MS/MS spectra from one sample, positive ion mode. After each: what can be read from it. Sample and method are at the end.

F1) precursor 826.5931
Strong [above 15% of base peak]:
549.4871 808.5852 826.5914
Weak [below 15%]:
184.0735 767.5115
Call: Neutral losses: H2O to 808.5852. C46H85NO9P+; most likely C46H84NO9P as [M+H]+. No structure assigned. RT = 5.1 min

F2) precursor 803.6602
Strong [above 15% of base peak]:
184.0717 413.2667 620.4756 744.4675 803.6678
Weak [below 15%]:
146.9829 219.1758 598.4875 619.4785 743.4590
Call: Tentative composition C45H92N2O7P+. RT = 5.4 min

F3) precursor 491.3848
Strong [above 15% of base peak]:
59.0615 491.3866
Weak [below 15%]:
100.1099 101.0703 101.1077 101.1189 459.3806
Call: Small ions: 101.1077 C5H13N2+, 101.0703 C4H9N2O+, 59.0615 C2H7N2+. No confident formula. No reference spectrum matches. RT = 5.0 min

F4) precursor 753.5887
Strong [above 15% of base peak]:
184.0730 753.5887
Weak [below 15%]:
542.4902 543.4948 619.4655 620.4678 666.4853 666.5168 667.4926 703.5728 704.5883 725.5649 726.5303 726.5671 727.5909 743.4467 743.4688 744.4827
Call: A weak lead: SM 38:4;O2, C43H81N2O6P, [M+H]+. RT = 5.8 min

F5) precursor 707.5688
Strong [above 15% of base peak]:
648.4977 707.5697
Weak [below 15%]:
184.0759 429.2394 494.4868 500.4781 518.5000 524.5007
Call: Neutral losses: C3H9N to 648.4977. Ranked ion formulas (unconfirmed): C38H80N2O7P+ 0.23. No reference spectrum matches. RT = 5.3 min

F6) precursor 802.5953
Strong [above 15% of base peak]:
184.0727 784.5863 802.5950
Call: Neutral losses: H2O to 784.5863. A weak lead: PC 36:2;O, C44H84NO9P, [M+H]+. RT = 5.1 min

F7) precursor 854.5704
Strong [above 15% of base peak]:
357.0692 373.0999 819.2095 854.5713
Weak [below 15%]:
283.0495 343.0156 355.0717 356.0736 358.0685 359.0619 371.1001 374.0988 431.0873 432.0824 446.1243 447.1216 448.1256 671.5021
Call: Tentative composition C48H82NNaO8P+. A better scan would help confirm this. RT = 6.1 min

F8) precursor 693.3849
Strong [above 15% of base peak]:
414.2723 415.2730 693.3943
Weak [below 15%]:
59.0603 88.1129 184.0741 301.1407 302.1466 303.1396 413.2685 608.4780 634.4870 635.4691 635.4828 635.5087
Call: Small ions: 88.1129 C5H14N+, 59.0603 C2H7N2+. No confident formula. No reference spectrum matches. RT = 5.1 min

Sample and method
Method: reversed-phase LC-MS QTOF positive mode
Run type: pooled QC
Data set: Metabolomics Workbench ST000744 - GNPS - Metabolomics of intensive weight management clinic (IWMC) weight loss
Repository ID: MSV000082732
